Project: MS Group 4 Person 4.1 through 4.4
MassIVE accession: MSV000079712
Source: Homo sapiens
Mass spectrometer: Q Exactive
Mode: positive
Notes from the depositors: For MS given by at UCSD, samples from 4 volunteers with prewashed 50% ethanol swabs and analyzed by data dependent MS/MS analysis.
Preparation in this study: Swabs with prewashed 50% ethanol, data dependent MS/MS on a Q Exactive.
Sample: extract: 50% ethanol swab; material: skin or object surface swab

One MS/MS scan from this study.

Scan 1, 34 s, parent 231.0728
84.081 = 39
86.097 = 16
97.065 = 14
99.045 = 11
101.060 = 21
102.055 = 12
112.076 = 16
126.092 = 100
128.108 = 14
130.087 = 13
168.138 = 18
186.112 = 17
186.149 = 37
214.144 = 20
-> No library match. No confident formula. Low-mass fragments fit 112.076 C6H10NO+, 102.055 C4H8NO2+, 101.060 C5H9O2+, 99.045 C5H7O2+, 97.065 C6H9O+, 84.081 C5H10N+. Possible markers: 84.081 (lysine or pipecolate immonium).
